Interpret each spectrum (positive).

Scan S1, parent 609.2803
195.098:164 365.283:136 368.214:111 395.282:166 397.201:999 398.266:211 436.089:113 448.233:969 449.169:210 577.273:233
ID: [M+H]+ of C33H40N2O9; probably Reserpine, COC(=O)C1C2CC3c4[nH]c5cc(OC)ccc5c4CCN3CC2CC(OC(=O)c2cc(OC)c(OC)c(OC)c2)C1OC or a near isomer. A better scan would help confirm this. Estimated probability 0.81. Eluted at 15.1 min. Energy setting: 35.
Fragment ions: 449.169: C25H25N2O6+; 448.233: C24H34NO7+; 397.201: C24H29O5+; 195.098: C6H15N2O5+
Structure candidates for C33H40N2O9 [M+H]+, most likely first: Reserpine, COC(=O)C1C2CC3c4[nH]c5cc(OC)ccc5c4CCN3CC2CC(OC(=O)c2cc(OC)c(OC)c(OC)c2)C1OC, p=0.40; Methoserpidine, COC(=O)C1C2CC3c4[nH]c5ccc(OC)cc5c4CCN3CC2CC(OC(=O)c2cc(OC)c(OC)c(OC)c2)C1OC, p=0.16; none of these, p=0.44

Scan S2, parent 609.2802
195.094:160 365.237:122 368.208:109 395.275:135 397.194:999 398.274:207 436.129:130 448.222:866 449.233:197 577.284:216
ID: [M+H]+ of C33H40N2O9; best candidate, uncertain: Reserpine, COC(=O)C1C2CC3c4[nH]c5cc(OC)ccc5c4CCN3CC2CC(OC(=O)c2cc(OC)c(OC)c(OC)c2)C1OC. A better scan would help confirm this. Estimated probability 0.51. Eluted at 15.1 min. Energy setting: 35.
Fragment ions: 449.233: C28H33O5+; 395.275: C30H35+; 368.208: C19H30NO6+
Structure candidates for C33H40N2O9 [M+H]+, most likely first: Reserpine, COC(=O)C1C2CC3c4[nH]c5cc(OC)ccc5c4CCN3CC2CC(OC(=O)c2cc(OC)c(OC)c(OC)c2)C1OC, p=0.51; Methoserpidine, COC(=O)C1C2CC3c4[nH]c5ccc(OC)cc5c4CCN3CC2CC(OC(=O)c2cc(OC)c(OC)c(OC)c2)C1OC, p=0.09; none of these, p=0.40

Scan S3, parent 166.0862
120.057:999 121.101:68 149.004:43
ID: Best ion formula, uncertain: C9H12NO2+. A better scan would help confirm this. Estimated probability 0.87. Eluted at 15.2 min. Energy setting: 35.
Structure candidates for C9H11NO2 [M+H]+, most likely first: 1-(4-methoxyphenyl)-N-methylmethanimine oxide, COc1ccc(C=[N+](C)[O-])cc1, p=0.15; 1-methoxy-2-methyl-4-(nitrosomethyl)benzene, COc1ccc(CN=O)cc1C, p=0.04; none of these, p=0.81

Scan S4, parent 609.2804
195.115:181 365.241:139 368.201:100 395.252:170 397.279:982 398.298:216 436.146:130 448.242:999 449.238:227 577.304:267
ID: Best ion formula, uncertain: C33H41N2O9+. A better scan would help confirm this. Estimated probability 0.87. Eluted at 15.2 min. Energy setting: 35.
Fragment ions: 395.252: C21H35N2O5+; 368.201: C26H26NO+; 195.115: C15H15+

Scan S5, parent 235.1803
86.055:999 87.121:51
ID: Best ion formula, uncertain: C14H23N2O+. Some main peaks are unassigned, so the spectrum may be mixed. Eluted at 15.2 min. Energy setting: 35.

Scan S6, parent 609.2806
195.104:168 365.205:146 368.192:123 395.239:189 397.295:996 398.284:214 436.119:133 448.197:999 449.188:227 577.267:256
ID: [M+H]+ of C33H40N2O9; best candidate, uncertain: Reserpine, COC(=O)C1C2CC3c4[nH]c5cc(OC)ccc5c4CCN3CC2CC(OC(=O)c2cc(OC)c(OC)c(OC)c2)C1OC. A better scan would help confirm this. Estimated probability 0.58. Eluted at 15.2 min. Energy setting: 35.
Fragment ions: 449.188: C22H29N2O8+; 448.197: C23H30NO8+; 398.284: C29H36N+; 368.192: C15H30NO9+; 365.205: C19H29N2O5+
Structure candidates for C33H40N2O9 [M+H]+, most likely first: Reserpine, COC(=O)C1C2CC3c4[nH]c5cc(OC)ccc5c4CCN3CC2CC(OC(=O)c2cc(OC)c(OC)c(OC)c2)C1OC, p=0.58; Methoserpidine, COC(=O)C1C2CC3c4[nH]c5ccc(OC)cc5c4CCN3CC2CC(OC(=O)c2cc(OC)c(OC)c(OC)c2)C1OC, p=0.05; none of these, p=0.37

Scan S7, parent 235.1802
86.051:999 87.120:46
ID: Best ion formula, uncertain: C14H23N2O+. Some main peaks are unassigned, so the spectrum may be mixed. Eluted at 15.2 min. Energy setting: 35.

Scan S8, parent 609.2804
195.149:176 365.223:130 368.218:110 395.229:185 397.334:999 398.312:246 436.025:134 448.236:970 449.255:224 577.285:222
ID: Best ion formula, uncertain: C33H41N2O9+. A better scan would help confirm this. Eluted at 15.2 min. Energy setting: 35.

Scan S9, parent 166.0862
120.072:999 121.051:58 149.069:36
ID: Best ion formula, uncertain: C9H12NO2+. A better scan would help confirm this. Some main peaks are unassigned, so the spectrum may be mixed. Eluted at 15.2 min. Energy setting: 35.

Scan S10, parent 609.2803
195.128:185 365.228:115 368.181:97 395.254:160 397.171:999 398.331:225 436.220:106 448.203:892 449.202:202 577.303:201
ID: [M+H]+ of C33H40N2O9; best candidate, uncertain: Reserpine, COC(=O)C1C2CC3c4[nH]c5cc(OC)ccc5c4CCN3CC2CC(OC(=O)c2cc(OC)c(OC)c(OC)c2)C1OC. A better scan would help confirm this. Estimated probability 0.52. Eluted at 15.3 min. Energy setting: 35.
Fragment ions: 395.254: C21H35N2O5+
Structure candidates for C33H40N2O9 [M+H]+, most likely first: Reserpine, COC(=O)C1C2CC3c4[nH]c5cc(OC)ccc5c4CCN3CC2CC(OC(=O)c2cc(OC)c(OC)c(OC)c2)C1OC, p=0.52; Methoserpidine, COC(=O)C1C2CC3c4[nH]c5ccc(OC)cc5c4CCN3CC2CC(OC(=O)c2cc(OC)c(OC)c(OC)c2)C1OC, p=0.20; COC(=O)C1=C(OC)C(OC(=O)c2cc(OC)c(OC)c(OC)c2)CC2CN3CCC4c5ccc(OC)cc5NC4C3CC12, p=0.04; none of these, p=0.24

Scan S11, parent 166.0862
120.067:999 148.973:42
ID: Best ion formula, uncertain: C9H12NO2+. A better scan would help confirm this. Some main peaks are unassigned, so the spectrum may be mixed. Eluted at 15.3 min. Energy setting: 35.

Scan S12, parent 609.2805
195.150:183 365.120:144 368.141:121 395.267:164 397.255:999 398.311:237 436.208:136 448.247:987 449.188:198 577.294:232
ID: Best ion formula, uncertain: C33H41N2O9+. A better scan would help confirm this. Estimated probability 0.81. Eluted at 15.3 min. Energy setting: 35.
Fragment ions: 449.188: C22H29N2O8+; 448.247: C28H34NO4+; 395.267: C25H35N2O2+; 365.120: C18H21O8+; 195.150: C11H19N2O+
Structure candidates for C33H40N2O9 [M+H]+, most likely first: Reserpine, COC(=O)C1C2CC3c4[nH]c5cc(OC)ccc5c4CCN3CC2CC(OC(=O)c2cc(OC)c(OC)c(OC)c2)C1OC, p=0.07; Methoserpidine, COC(=O)C1C2CC3c4[nH]c5ccc(OC)cc5c4CCN3CC2CC(OC(=O)c2cc(OC)c(OC)c(OC)c2)C1OC, p=0.03; none of these, p=0.90

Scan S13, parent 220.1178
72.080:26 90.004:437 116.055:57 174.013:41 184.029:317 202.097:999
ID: Best ion formula, uncertain: C9H18NO5+. A better scan would help confirm this. Some main peaks are unassigned, so the spectrum may be mixed. Eluted at 15.3 min. Energy setting: 35.

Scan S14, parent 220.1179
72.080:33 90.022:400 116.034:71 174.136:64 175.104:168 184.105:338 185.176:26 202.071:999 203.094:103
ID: Best ion formula, uncertain: C9H18NO5+. A better scan would help confirm this. Some main peaks are unassigned, so the spectrum may be mixed. Eluted at 15.3 min. Energy setting: 35.

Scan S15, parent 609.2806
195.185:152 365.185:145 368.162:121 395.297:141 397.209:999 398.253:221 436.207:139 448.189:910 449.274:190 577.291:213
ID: [M+H]+ of C33H40N2O9; best candidate, uncertain: Reserpine, COC(=O)C1C2CC3c4[nH]c5cc(OC)ccc5c4CCN3CC2CC(OC(=O)c2cc(OC)c(OC)c(OC)c2)C1OC. Estimated probability 0.56. Eluted at 15.3 min. Energy setting: 35.
Fragment ions: 448.189: C30H26NO3+; 365.185: C22H25N2O3+; 195.185: C12H23N2+
Structure candidates for C33H40N2O9 [M+H]+, most likely first: Reserpine, COC(=O)C1C2CC3c4[nH]c5cc(OC)ccc5c4CCN3CC2CC(OC(=O)c2cc(OC)c(OC)c(OC)c2)C1OC, p=0.56; Methoserpidine, COC(=O)C1C2CC3c4[nH]c5ccc(OC)cc5c4CCN3CC2CC(OC(=O)c2cc(OC)c(OC)c(OC)c2)C1OC, p=0.22; COC(=O)C1=C(OC)C(OC(=O)c2cc(OC)c(OC)c(OC)c2)CC2CN3CCC4c5ccc(OC)cc5NC4C3CC12, p=0.04; none of these, p=0.18

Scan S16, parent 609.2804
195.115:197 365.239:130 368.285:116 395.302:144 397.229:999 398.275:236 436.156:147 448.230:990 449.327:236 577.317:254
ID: [M+H]+ of C33H40N2O9; best candidate, uncertain: Reserpine, COC(=O)C1C2CC3c4[nH]c5cc(OC)ccc5c4CCN3CC2CC(OC(=O)c2cc(OC)c(OC)c(OC)c2)C1OC. A better scan would help confirm this. Estimated probability 0.52. Eluted at 15.4 min. Energy setting: 35.
Fragment ions: 436.156: C21H26NO9+; 397.229: C27H29N2O+; 195.115: C10H15N2O2+
Structure candidates for C33H40N2O9 [M+H]+, most likely first: Reserpine, COC(=O)C1C2CC3c4[nH]c5cc(OC)ccc5c4CCN3CC2CC(OC(=O)c2cc(OC)c(OC)c(OC)c2)C1OC, p=0.52; Methoserpidine, COC(=O)C1C2CC3c4[nH]c5ccc(OC)cc5c4CCN3CC2CC(OC(=O)c2cc(OC)c(OC)c(OC)c2)C1OC, p=0.20; COC(=O)C1=C(OC)C(OC(=O)c2cc(OC)c(OC)c(OC)c2)CC2CN3CCC4c5ccc(OC)cc5NC4C3CC12, p=0.04; none of these, p=0.24

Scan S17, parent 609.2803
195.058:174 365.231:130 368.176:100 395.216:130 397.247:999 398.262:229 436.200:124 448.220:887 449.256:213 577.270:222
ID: [M+H]+ of C33H40N2O9; best candidate, uncertain: Reserpine, COC(=O)C1C2CC3c4[nH]c5cc(OC)ccc5c4CCN3CC2CC(OC(=O)c2cc(OC)c(OC)c(OC)c2)C1OC. A better scan would help confirm this. Estimated probability 0.57. Eluted at 15.4 min. Energy setting: 35.
Fragment ions: 395.216: C20H31N2O6+
Structure candidates for C33H40N2O9 [M+H]+, most likely first: Reserpine, COC(=O)C1C2CC3c4[nH]c5cc(OC)ccc5c4CCN3CC2CC(OC(=O)c2cc(OC)c(OC)c(OC)c2)C1OC, p=0.57; Methoserpidine, COC(=O)C1C2CC3c4[nH]c5ccc(OC)cc5c4CCN3CC2CC(OC(=O)c2cc(OC)c(OC)c(OC)c2)C1OC, p=0.06; none of these, p=0.37

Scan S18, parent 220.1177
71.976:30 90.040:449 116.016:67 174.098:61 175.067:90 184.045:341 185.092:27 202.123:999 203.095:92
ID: Best ion formula, uncertain: C9H18NO5+. A better scan would help confirm this. Some main peaks are unassigned, so the spectrum may be mixed. Eluted at 15.4 min. Energy setting: 35.

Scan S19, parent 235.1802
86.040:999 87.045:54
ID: Best ion formula, uncertain: C14H23N2O+. Some main peaks are unassigned, so the spectrum may be mixed. Eluted at 15.4 min. Energy setting: 35.

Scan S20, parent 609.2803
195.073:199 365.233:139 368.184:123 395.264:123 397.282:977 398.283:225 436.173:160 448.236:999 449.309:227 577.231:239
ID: [M+H]+ of C33H40N2O9; best candidate, uncertain: Reserpine, COC(=O)C1C2CC3c4[nH]c5cc(OC)ccc5c4CCN3CC2CC(OC(=O)c2cc(OC)c(OC)c(OC)c2)C1OC. A better scan would help confirm this. Estimated probability 0.57. Eluted at 15.4 min. Energy setting: 35.
Fragment ions: 449.309: C30H41O3+; 436.173: C25H26NO6+; 368.184: C22H26NO4+; 365.233: C21H33O5+
Structure candidates for C33H40N2O9 [M+H]+, most likely first: Reserpine, COC(=O)C1C2CC3c4[nH]c5cc(OC)ccc5c4CCN3CC2CC(OC(=O)c2cc(OC)c(OC)c(OC)c2)C1OC, p=0.57; Methoserpidine, COC(=O)C1C2CC3c4[nH]c5ccc(OC)cc5c4CCN3CC2CC(OC(=O)c2cc(OC)c(OC)c(OC)c2)C1OC, p=0.06; none of these, p=0.37

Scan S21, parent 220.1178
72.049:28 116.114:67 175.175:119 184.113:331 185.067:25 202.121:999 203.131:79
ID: Best ion formula, uncertain: C9H18NO5+. A better scan would help confirm this. Some main peaks are unassigned, so the spectrum may be mixed. Eluted at 15.4 min. Energy setting: 35.

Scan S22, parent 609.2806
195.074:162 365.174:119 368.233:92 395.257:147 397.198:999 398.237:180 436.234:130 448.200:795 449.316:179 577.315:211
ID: [M+H]+ of C33H40N2O9; best candidate, uncertain: Reserpine, COC(=O)C1C2CC3c4[nH]c5cc(OC)ccc5c4CCN3CC2CC(OC(=O)c2cc(OC)c(OC)c(OC)c2)C1OC. Estimated probability 0.57. Eluted at 15.4 min. Energy setting: 35.
Fragment ions: 436.234: C23H34NO7+
Structure candidates for C33H40N2O9 [M+H]+, most likely first: Reserpine, COC(=O)C1C2CC3c4[nH]c5cc(OC)ccc5c4CCN3CC2CC(OC(=O)c2cc(OC)c(OC)c(OC)c2)C1OC, p=0.57; none of these, p=0.43

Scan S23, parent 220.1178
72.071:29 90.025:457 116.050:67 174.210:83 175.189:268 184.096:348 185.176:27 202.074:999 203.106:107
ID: Best ion formula, uncertain: C9H18NO5+. A better scan would help confirm this. Some main peaks are unassigned, so the spectrum may be mixed. Eluted at 15.5 min. Energy setting: 35.

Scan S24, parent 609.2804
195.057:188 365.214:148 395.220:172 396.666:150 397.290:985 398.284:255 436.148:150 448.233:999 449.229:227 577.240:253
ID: [M+H]+ of C33H40N2O9; best candidate, uncertain: Reserpine, COC(=O)C1C2CC3c4[nH]c5cc(OC)ccc5c4CCN3CC2CC(OC(=O)c2cc(OC)c(OC)c(OC)c2)C1OC. A better scan would help confirm this. Estimated probability 0.56. Eluted at 15.5 min. Energy setting: 35.
Fragment ions: 448.233: C24H34NO7+; 398.284: C29H36N+; 397.290: C30H37+; 195.057: C12H7N2O+
Structure candidates for C33H40N2O9 [M+H]+, most likely first: Reserpine, COC(=O)C1C2CC3c4[nH]c5cc(OC)ccc5c4CCN3CC2CC(OC(=O)c2cc(OC)c(OC)c(OC)c2)C1OC, p=0.56; Methoserpidine, COC(=O)C1C2CC3c4[nH]c5ccc(OC)cc5c4CCN3CC2CC(OC(=O)c2cc(OC)c(OC)c(OC)c2)C1OC, p=0.06; none of these, p=0.38

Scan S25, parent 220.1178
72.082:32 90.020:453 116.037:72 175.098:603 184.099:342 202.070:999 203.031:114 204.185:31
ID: Best ion formula, uncertain: C9H18NO5+. A better scan would help confirm this. Eluted at 15.5 min. Energy setting: 35.

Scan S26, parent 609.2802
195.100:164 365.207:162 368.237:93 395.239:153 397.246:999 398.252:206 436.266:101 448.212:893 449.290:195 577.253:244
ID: Best ion formula, uncertain: C33H41N2O9+. A better scan would help confirm this. Estimated probability 0.80. Eluted at 15.5 min. Energy setting: 35.
Fragment ions: 577.253: C32H37N2O8+; 448.212: C27H30NO5+; 368.237: C27H30N+; 365.207: C19H29N2O5+; 195.100: C11H15O3+
Structure candidates for C33H40N2O9 [M+H]+, most likely first: Reserpine, COC(=O)C1C2CC3c4[nH]c5cc(OC)ccc5c4CCN3CC2CC(OC(=O)c2cc(OC)c(OC)c(OC)c2)C1OC, p=0.39; Methoserpidine, COC(=O)C1C2CC3c4[nH]c5ccc(OC)cc5c4CCN3CC2CC(OC(=O)c2cc(OC)c(OC)c(OC)c2)C1OC, p=0.11; none of these, p=0.50

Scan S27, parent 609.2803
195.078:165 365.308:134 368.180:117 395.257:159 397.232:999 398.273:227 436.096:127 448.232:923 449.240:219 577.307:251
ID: [M+H]+ of C33H40N2O9; best candidate, uncertain: Reserpine, COC(=O)C1C2CC3c4[nH]c5cc(OC)ccc5c4CCN3CC2CC(OC(=O)c2cc(OC)c(OC)c(OC)c2)C1OC. A better scan would help confirm this. Estimated probability 0.51. Eluted at 15.5 min. Energy setting: 35.
Fragment ions: 448.232: C24H34NO7+; 397.232: C20H33N2O6+; 195.078: C9H11N2O3+
Structure candidates for C33H40N2O9 [M+H]+, most likely first: Reserpine, COC(=O)C1C2CC3c4[nH]c5cc(OC)ccc5c4CCN3CC2CC(OC(=O)c2cc(OC)c(OC)c(OC)c2)C1OC, p=0.51; Methoserpidine, COC(=O)C1C2CC3c4[nH]c5ccc(OC)cc5c4CCN3CC2CC(OC(=O)c2cc(OC)c(OC)c(OC)c2)C1OC, p=0.22; none of these, p=0.27

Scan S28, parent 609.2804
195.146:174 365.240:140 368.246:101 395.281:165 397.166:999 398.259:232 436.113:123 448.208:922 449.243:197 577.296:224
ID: [M+H]+ of C33H40N2O9; best candidate, uncertain: Reserpine, COC(=O)C1C2CC3c4[nH]c5cc(OC)ccc5c4CCN3CC2CC(OC(=O)c2cc(OC)c(OC)c(OC)c2)C1OC. A better scan would help confirm this. Estimated probability 0.51. Eluted at 15.5 min. Energy setting: 35.
Fragment ions: 397.166: C23H25O6+
Structure candidates for C33H40N2O9 [M+H]+, most likely first: Reserpine, COC(=O)C1C2CC3c4[nH]c5cc(OC)ccc5c4CCN3CC2CC(OC(=O)c2cc(OC)c(OC)c(OC)c2)C1OC, p=0.51; Methoserpidine, COC(=O)C1C2CC3c4[nH]c5ccc(OC)cc5c4CCN3CC2CC(OC(=O)c2cc(OC)c(OC)c(OC)c2)C1OC, p=0.11; none of these, p=0.38

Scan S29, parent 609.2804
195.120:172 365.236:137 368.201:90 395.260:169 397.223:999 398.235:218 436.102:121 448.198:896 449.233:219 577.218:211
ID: [M+H]+ of C33H40N2O9; probably Reserpine, COC(=O)C1C2CC3c4[nH]c5cc(OC)ccc5c4CCN3CC2CC(OC(=O)c2cc(OC)c(OC)c(OC)c2)C1OC or a near isomer. A better scan would help confirm this. Estimated probability 0.74. Eluted at 15.6 min. Energy setting: 35.
Fragment ions: 449.233: C28H33O5+; 448.198: C23H30NO8+; 436.102: C23H18NO8+; 397.223: C21H33O7+; 395.260: C26H35O3+; 368.201: C26H26NO+
Structure candidates for C33H40N2O9 [M+H]+, most likely first: Reserpine, COC(=O)C1C2CC3c4[nH]c5cc(OC)ccc5c4CCN3CC2CC(OC(=O)c2cc(OC)c(OC)c(OC)c2)C1OC, p=0.40; Methoserpidine, COC(=O)C1C2CC3c4[nH]c5ccc(OC)cc5c4CCN3CC2CC(OC(=O)c2cc(OC)c(OC)c(OC)c2)C1OC, p=0.22; none of these, p=0.38

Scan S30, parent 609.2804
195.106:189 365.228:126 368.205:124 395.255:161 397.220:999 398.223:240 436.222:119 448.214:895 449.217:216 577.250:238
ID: Best ion formula, uncertain: C33H41N2O9+. Estimated probability 0.77. Eluted at 15.6 min. Energy setting: 35.
Fragment ions: 577.250: C32H37N2O8+; 448.214: C27H30NO5+; 368.205: C19H30NO6+

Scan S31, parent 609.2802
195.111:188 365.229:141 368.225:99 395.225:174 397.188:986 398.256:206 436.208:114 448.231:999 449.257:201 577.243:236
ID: [M+H]+ of C33H40N2O9; best candidate, uncertain: Reserpine, COC(=O)C1C2CC3c4[nH]c5cc(OC)ccc5c4CCN3CC2CC(OC(=O)c2cc(OC)c(OC)c(OC)c2)C1OC. A better scan would help confirm this. Estimated probability 0.52. Eluted at 15.6 min. Energy setting: 35.
Fragment ions: 195.111: C10H15N2O2+
Structure candidates for C33H40N2O9 [M+H]+, most likely first: Reserpine, COC(=O)C1C2CC3c4[nH]c5cc(OC)ccc5c4CCN3CC2CC(OC(=O)c2cc(OC)c(OC)c(OC)c2)C1OC, p=0.52; Methoserpidine, COC(=O)C1C2CC3c4[nH]c5ccc(OC)cc5c4CCN3CC2CC(OC(=O)c2cc(OC)c(OC)c(OC)c2)C1OC, p=0.10; none of these, p=0.38

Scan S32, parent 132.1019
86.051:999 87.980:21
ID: Best ion formula, uncertain: C6H14NO2+. Some main peaks are unassigned, so the spectrum may be mixed. Eluted at 15.6 min. Energy setting: 35.

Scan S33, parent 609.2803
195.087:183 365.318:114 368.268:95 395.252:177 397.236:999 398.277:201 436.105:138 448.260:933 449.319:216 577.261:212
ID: Reserpine, COC(=O)C1C2CC3c4[nH]c5cc(OC)ccc5c4CCN3CC2CC(OC(=O)c2cc(OC)c(OC)c(OC)c2)C1OC or a close isomer (C33H40N2O9, [M+H]+). A better scan would help confirm this. Estimated probability 0.91. Eluted at 15.6 min. Energy setting: 35.
Fragment ions: 436.105: C23H18NO8+; 195.087: C7H15O6+
Structure candidates for C33H40N2O9 [M+H]+, most likely first: Reserpine, COC(=O)C1C2CC3c4[nH]c5cc(OC)ccc5c4CCN3CC2CC(OC(=O)c2cc(OC)c(OC)c(OC)c2)C1OC, p=0.46; Methoserpidine, COC(=O)C1C2CC3c4[nH]c5ccc(OC)cc5c4CCN3CC2CC(OC(=O)c2cc(OC)c(OC)c(OC)c2)C1OC, p=0.22; COc1ccc2[nH]c3c(c2c1)CCN1CC2CC(OC(=O)c4cc(OC)c(OC)c(OC)c4)C(OC)C(OC(C)=O)C2CC31, p=0.05; COC(=O)C1C2CC3c4[nH]c5cc(CO)ccc5c4CCN3CC2CC(OC(=O)c2cc(OC)c(OC)c(OC)c2)C1OC, p=0.04; COC(=O)C1C(OC)C(OC(=O)c2cc(OC)c(OC)c(OC)c2)CC2CCN3CCc4c([nH]c5cc(OC)ccc45)C3C21, p=0.04; none of these, p=0.19

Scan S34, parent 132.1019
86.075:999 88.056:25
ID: Best ion formula, uncertain: C6H14NO2+. Some main peaks are unassigned, so the spectrum may be mixed. Eluted at 15.7 min. Energy setting: 35.

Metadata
Study organism: Cucurbita maxima
Mass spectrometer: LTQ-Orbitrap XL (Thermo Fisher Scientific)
This injection: tissue: fruit; organism: Cucurbita maxima; isolate: KDRI2022_SE67_CM0001; treatment: raw
Dataset: LC-MS analysis of boiled squash
